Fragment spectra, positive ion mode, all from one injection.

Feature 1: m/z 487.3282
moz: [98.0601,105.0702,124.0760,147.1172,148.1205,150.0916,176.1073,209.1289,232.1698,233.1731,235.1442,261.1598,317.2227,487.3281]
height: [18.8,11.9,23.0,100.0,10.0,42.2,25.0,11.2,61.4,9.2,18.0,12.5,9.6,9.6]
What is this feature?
Ion formula probably C27H43N4O4+. Confidence 0.53. Elutes at 162 s.
Peak formulas, by exact mass: 98.0601: C5H8NO+; 105.0702: C8H9+; 124.0760: C7H10NO+; 147.1172: C11H15+; 150.0916: C9H12NO+; 176.1073: C11H14NO+; 209.1289: C11H17N2O2+; 232.1698: C15H22NO+; 235.1442: C13H19N2O2+; 261.1598: C15H21N2O2+; 317.2227: C19H29N2O2+ (loss of C8H14N2O2); 487.3281: C27H43N4O4+ (precursor)

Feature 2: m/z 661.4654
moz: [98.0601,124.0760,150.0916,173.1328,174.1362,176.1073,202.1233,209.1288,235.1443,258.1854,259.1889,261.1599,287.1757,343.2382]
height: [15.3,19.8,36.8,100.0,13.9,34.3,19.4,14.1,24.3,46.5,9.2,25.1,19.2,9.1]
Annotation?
Small ions: 173.1328 C13H17+, 150.0916 C9H12NO+, 124.0760 C7H10NO+, 98.0601 C5H8NO+. Formula: undetermined. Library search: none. Elutes at 165 s.

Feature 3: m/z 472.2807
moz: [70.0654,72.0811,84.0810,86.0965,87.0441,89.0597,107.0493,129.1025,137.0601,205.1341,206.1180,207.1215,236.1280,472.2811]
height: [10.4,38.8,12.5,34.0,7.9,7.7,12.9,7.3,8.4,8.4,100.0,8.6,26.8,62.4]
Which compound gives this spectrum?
Ion formula probably C26H38N3O5+. Confidence 0.57. Elutes at 161 s.
Structure candidates for C26H37N3O5 [M+H]+, most likely first: 0.11 COc1cc(CCC(=O)NCCCCNCCCNC(=O)CCc2ccc(O)cc2)ccc1O (in silico); 0.89 none of these
Peak formulas, by exact mass: 70.0654: C4H8N+; 72.0811: C4H10N+; 84.0810: C5H10N+; 86.0965: C5H12N+; 87.0441: C4H7O2+; 107.0493: C7H7O+; 129.1025: C6H13N2O+; 137.0601: C8H9O2+; 205.1341: C12H17N2O+; 206.1180: C12H16NO2+; 236.1280: C13H18NO3+; 472.2811: C26H38N3O5+ (precursor)

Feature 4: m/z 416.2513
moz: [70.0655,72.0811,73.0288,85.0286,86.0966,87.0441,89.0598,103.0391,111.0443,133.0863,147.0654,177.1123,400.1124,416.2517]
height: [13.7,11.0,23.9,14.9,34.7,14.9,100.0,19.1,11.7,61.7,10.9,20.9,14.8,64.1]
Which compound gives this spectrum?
Small ions: 147.0654 C6H11O4+, 133.0863 C6H13O3+, 111.0443 C6H7O2+, 103.0391 C4H7O3+, 89.0598 C4H9O2+, 87.0441 C4H7O2+, 86.0966 C5H12N+, 85.0286 C4H5O2+, 73.0288 C3H5O2+, 72.0811 C4H10N+, 70.0655 C4H8N+. Formula: undetermined. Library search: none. Elutes at 162 s.

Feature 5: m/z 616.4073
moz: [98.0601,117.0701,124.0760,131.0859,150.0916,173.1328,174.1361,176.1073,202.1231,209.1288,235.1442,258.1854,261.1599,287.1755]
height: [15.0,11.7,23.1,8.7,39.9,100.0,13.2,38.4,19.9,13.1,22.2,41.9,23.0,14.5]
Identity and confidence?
Small ions: 173.1328 C13H17+, 150.0916 C9H12NO+, 131.0859 C10H11+, 124.0760 C7H10NO+, 117.0701 C9H9+, 98.0601 C5H8NO+. Formula: undetermined. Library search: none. Elutes at 164 s.

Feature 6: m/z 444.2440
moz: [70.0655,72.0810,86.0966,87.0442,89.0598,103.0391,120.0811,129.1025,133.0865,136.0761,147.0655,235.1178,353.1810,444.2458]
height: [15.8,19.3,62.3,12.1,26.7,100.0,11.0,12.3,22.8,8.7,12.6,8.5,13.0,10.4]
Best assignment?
Ion formula probably C18H38NO11+. Likely class: Carboxylic acids and derivatives. Confidence 0.83. Elutes at 149 s.
Peak formulas, by exact mass: 87.0442: C4H7O2+; 89.0598: C4H9O2+; 103.0391: C4H7O3+; 133.0865: C6H13O3+; 147.0655: C6H11O4+; 235.1178: C10H19O6+; 353.1810: C15H29O9+ (loss of C3H9NO2); 444.2458: C18H38NO11+ (precursor)

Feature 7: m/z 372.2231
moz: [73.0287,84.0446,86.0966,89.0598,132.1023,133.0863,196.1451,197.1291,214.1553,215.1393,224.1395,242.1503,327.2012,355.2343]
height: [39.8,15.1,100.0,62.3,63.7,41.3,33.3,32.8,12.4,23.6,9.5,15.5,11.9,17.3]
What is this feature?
Ion formula probably C15H34NO9+. Confidence 0.81. Elutes at 153 s.
Peak formulas, by exact mass: 73.0287: C3H5O2+; 89.0598: C4H9O2+; 133.0863: C6H13O3+; 327.2012: C14H31O8+ (loss of CH3NO)

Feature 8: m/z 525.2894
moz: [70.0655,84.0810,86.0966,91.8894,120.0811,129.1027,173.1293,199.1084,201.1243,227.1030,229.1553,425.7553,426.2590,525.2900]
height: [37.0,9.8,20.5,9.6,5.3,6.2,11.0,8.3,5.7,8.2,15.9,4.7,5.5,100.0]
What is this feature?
Small ions: 129.1027 C6H13N2O+, 120.0811 C8H10N+, 86.0966 C5H12N+, 84.0810 C5H10N+, 70.0655 C4H8N+. Formula: undetermined. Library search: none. Elutes at 161 s.

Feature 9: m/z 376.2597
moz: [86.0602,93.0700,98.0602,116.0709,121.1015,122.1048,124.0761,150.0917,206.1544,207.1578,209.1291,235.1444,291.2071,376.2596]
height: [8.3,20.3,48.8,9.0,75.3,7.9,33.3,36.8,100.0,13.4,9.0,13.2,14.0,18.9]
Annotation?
Ion formula probably C21H34N3O3+. Another ion of the same compound would help confirm this. Confidence 0.76. Elutes at 156 s.
Peak formulas, by exact mass: 86.0602: C4H8NO+; 93.0700: C7H9+; 98.0602: C5H8NO+; 116.0709: C5H10NO2+; 121.1015: C9H13+; 124.0761: C7H10NO+; 150.0917: C9H12NO+; 206.1544: C13H20NO+ (loss of C8H14N2O2); 209.1291: C11H17N2O2+ (loss of C10H17NO); 235.1444: C13H19N2O2+ (loss of C8H15NO); 291.2071: C17H27N2O2+ (loss of C4H7NO); 376.2596: C21H34N3O3+ (precursor)

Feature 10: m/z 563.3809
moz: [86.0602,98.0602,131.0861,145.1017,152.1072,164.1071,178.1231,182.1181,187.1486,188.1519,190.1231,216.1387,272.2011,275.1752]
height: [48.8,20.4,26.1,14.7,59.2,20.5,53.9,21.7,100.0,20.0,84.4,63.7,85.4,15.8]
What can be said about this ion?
Candidate ion formulas, none certain: C30H51N4O6+, score 0.78. Top candidate: [M+H]+ of C30H50N4O6. Assuming C30H51N4O6+: fragment formulas: 275.1752 C16H23N2O2+, 272.2011 C18H26NO+, 216.1387 C14H18NO+, 190.1231 C12H16NO+, 187.1486 C14H19+, 182.1181 C10H16NO2+, 178.1231 C11H16NO+, 164.1071 C10H14NO+, 152.1072 C9H14NO+, 145.1017 C11H13+, 131.0861 C10H11+, 98.0602 C5H8NO+, 86.0602 C4H8NO+. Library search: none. Elutes at 157 s.

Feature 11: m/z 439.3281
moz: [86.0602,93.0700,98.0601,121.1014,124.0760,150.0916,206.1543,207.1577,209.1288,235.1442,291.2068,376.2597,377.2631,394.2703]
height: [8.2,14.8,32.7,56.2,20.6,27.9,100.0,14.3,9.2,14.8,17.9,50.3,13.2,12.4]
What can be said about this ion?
Mass differences fit C2H7N to 394.2703. Small ions: 150.0916 C9H12NO+, 124.0760 C7H10NO+, 121.1014 C9H13+, 98.0601 C5H8NO+, 93.0700 C7H9+, 86.0602 C4H8NO+. Candidate ion formulas, none certain: C23H43N4O4+, score 0.39. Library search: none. Elutes at 156 s.

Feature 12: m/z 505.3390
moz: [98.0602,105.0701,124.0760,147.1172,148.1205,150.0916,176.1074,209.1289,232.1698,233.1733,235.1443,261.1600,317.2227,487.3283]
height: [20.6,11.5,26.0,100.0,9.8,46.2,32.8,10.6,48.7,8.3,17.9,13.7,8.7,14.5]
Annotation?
Mass differences fit H2O to 487.3283. Candidate ion formulas, none certain: C27H45N4O5+, score 0.67. Top candidate: [M+H]+ of C27H44N4O5. Assuming C27H45N4O5+: main product ions: 487.3283 C27H43N4O4+, 317.2227 C19H29N2O2+, 261.1600 C15H21N2O2+, 235.1443 C13H19N2O2+, 232.1698 C15H22NO+, 209.1289 C11H17N2O2+, 176.1074 C11H14NO+, 150.0916 C9H12NO+, 147.1172 C11H15+, 124.0760 C7H10NO+, 105.0701 C8H9+, 98.0602 C5H8NO+. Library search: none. Elutes at 166 s.

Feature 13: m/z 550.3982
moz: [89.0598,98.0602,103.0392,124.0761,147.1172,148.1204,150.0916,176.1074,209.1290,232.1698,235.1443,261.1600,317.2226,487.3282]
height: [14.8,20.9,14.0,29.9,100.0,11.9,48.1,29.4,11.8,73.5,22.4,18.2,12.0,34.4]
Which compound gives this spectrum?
Small ions: 150.0916 C9H12NO+, 147.1172 C11H15+, 124.0761 C7H10NO+, 103.0392 C4H7O3+, 98.0602 C5H8NO+, 89.0598 C4H9O2+. Formula: undetermined. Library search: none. Elutes at 163 s.

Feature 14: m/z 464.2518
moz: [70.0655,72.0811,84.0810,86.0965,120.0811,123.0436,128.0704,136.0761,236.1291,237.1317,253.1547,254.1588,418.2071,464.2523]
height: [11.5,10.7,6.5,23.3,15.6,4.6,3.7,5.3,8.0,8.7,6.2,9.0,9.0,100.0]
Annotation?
Likely formula C25H35N3O4 ([M+Na]+, ion C25H35N3NaO4+). Another ion of the same compound would help confirm this. Confidence 0.87. Elutes at 158 s.
Peak formulas, by exact mass: 70.0655: C4H8N+; 72.0811: C4H10N+; 84.0810: C5H10N+; 86.0965: C5H12N+; 120.0811: C8H10N+; 123.0436: C7H7O2+; 128.0704: C6H10NO2+; 136.0761: C8H10NO+; 236.1291: C13H18NO3+; 253.1547: C13H21N2O3+; 464.2523: C25H35N3NaO4+ (precursor)

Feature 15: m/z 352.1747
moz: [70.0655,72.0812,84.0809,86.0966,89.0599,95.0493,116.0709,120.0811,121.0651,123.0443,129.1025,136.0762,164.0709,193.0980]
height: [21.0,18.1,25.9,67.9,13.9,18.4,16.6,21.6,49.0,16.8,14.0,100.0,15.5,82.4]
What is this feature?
Ion formula probably C18H26NO6+. A better scan would help confirm this. Confidence 0.67. Elutes at 142 s.
Structure candidates for C18H25NO6 [M+H]+, most likely first: 0.13 CC(O)C(O)C(O)C(O)C=CC=CC(=O)NCCc1ccc(O)cc1 (in silico); 0.87 none of these
Peak formulas, by exact mass: 70.0655: C4H8N+; 72.0812: C4H10N+; 84.0809: C5H10N+; 86.0966: C5H12N+; 89.0599: C4H9O2+; 95.0493: C6H7O+; 116.0709: C5H10NO2+; 120.0811: C8H10N+; 121.0651: C8H9O+; 123.0443: C7H7O2+; 136.0762: C8H10NO+; 164.0709: C9H10NO2+ (loss of C9H16O4)

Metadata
Species: Homo sapiens
MS platform: Q Exactive
Preparation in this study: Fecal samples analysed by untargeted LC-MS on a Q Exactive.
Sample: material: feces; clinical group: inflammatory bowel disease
Study: IBD Stool Samples Metabolomics
